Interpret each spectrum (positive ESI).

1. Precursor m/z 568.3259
104.107 = 23 [C5H14NO+]
124.999 = 4 [C2H6O4P+]
184.073 = 100
185.077 = 7
222.089 = 5 [C8H17NO4P+]
256.095 = 13 [C8H19NO6P+]
299.115 = 5
312.120 = 12 [C11H23NO7P+]
326.139 = 4
331.101 = 9
340.152 = 5 [C13H27NO7P+]
412.211 = 6
438.229 = 5
462.227 = 5
480.238 = 14
568.326 = 9 [precursor]
ID: Likely formula C26H50NO10P ([M+H]+, ion C26H51NO10P+). Retention 329 s.
Ranked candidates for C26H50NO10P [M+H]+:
0.04 CCCCCC(C=CC=CCCCCCCCC(=O)OC(COO)COP(=O)([O-])OCC[N+](C)(C)C)OO (in silico)
0.04 CCCCCC=CC=CC(CCCCCCCC(=O)OC(COO)COP(=O)([O-])OCC[N+](C)(C)C)OO (in silico)
0.03 CCCCCC(C=CC=CCCCCCCCC(=O)OCC(COP(=O)([O-])OCC[N+](C)(C)C)OO)OO (in silico)
0.89 none of these

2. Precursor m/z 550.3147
86.096 = 5 [C5H12N+]
104.107 = 10 [C5H14NO+]
125.001 = 5 [C2H6O4P+]
184.073 = 100
185.076 = 7
550.313 = 15 [precursor]
ID: Likely formula C26H48NO9P ([M+H]+, ion C26H49NO9P+). Retention 333 s.

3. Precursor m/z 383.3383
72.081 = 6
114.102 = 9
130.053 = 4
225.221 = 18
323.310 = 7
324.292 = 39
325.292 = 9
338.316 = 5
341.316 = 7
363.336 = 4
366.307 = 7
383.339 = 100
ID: Likely formula C21H42N4O2 ([M+H]+, ion C21H43N4O2+). Retention 443 s.

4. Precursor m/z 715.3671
115.040 = 8
184.071 = 20
189.075 = 6 [C8H13O5+]
267.265 = 5
341.303 = 14 [C21H41O3+]
455.336 = 100 [C26H47O6+]
456.339 = 33
ID: Tentatively the lipid PI 23:1;O2 (C32H59O15P, [M+H]+). Retention 449 s.

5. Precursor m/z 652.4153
137.061 = 19
184.075 = 30
267.268 = 6 [C18H35O+]
341.306 = 23 [C21H41O3+]
477.358 = 100 [C29H49O5+]
478.361 = 31
479.361 = 4
ID: Tentative composition C32H63NO10P+. A better scan would help confirm this. Retention 452 s.

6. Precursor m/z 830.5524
146.982 = 4 [C2H5NaO4P+]
184.074 = 55
185.077 = 5
647.484 = 83
648.487 = 27
649.492 = 8
771.481 = 78
772.486 = 35
773.483 = 10
830.553 = 100 [precursor]
ID: Likely the lipid PC 34:1;O3 (C42H82NO11P, [M+Na]+). Retention 485 s.

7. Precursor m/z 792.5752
146.983 = 4
184.073 = 100
185.075 = 9
605.555 = 31
606.555 = 16 [C35H77NO4P+]
ID: Tentative composition C42H83NO10P+. This spectrum alone may not be enough to confirm it. Retention 526 s.

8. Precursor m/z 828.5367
86.095 = 4 [C5H12N+]
125.000 = 5 [C2H6O4P+]
184.073 = 100
500.308 = 4
643.488 = 4 [C33H72O9P+]
708.504 = 5
766.561 = 4
769.458 = 11
812.560 = 4
826.549 = 7
828.535 = 17 [precursor]
ID: [M+H]+ of C44H78NO11P; a weak lead is CCCCCC=CCC1C(=CC2OC2CCCC(=O)OC(COC(=O)CCCCCCCCCCCCCCC)COP(=O)([O-])OCC[N+](C)(C)C)C(=O)CC1O or something close to it. Likely class: Glycerophospholipids. Retention 548 s.
Ranked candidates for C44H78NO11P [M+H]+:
0.42 CCCCCC=CCC1C(=CC2OC2CCCC(=O)OC(COC(=O)CCCCCCCCCCCCCCC)COP(=O)([O-])OCC[N+](C)(C)C)C(=O)CC1O
0.04 CCCCCCC=CCCCCCCCC(=O)OCC(COP(=O)([O-])OCC[N+](C)(C)C)OC(=O)CCCC=CCC1C(O)CC(=O)C1C=CC(O)CCCCC
0.04 CCCCCCC=CCCCCCCCC(=O)OC(COC(=O)CCCC=CCC1C(O)CC(=O)C1C=CC(O)CCCCC)COP(=O)([O-])OCC[N+](C)(C)C
0.50 none of these

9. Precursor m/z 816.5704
86.096 = 4 [C5H12N+]
184.073 = 100
185.077 = 5
207.998 = 5
341.305 = 7 [C21H41O3+]
629.477 = 10
630.479 = 13
631.489 = 5 [C39H67O6+]
673.502 = 6
754.477 = 10
813.549 = 7
814.556 = 8
816.573 = 7 [precursor]
ID: Likely formula C44H82NO10P ([M+H]+, ion C44H83NO10P+). A better scan would help confirm this. Retention 550 s.

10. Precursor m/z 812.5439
146.982 = 7
184.073 = 100
185.077 = 11
207.999 = 11
304.091 = 5
388.189 = 5
626.520 = 5
629.476 = 7
750.510 = 4
753.469 = 4 [C41H70O10P+]
809.589 = 6
812.540 = 9 [precursor]
ID: Tentatively the lipid PC 36:5;O2 (C44H78NO10P, [M+H]+). Retention 600 s.

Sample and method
Source given for the study: food metagenome
Mass spectrometer: maXis
Preparation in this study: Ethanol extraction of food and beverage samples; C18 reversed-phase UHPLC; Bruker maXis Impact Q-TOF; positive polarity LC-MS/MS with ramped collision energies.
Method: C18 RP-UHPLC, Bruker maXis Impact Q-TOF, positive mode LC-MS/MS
Extract: ethanol
Material: food and beverage
Study: Global Foodomics dataset 3500
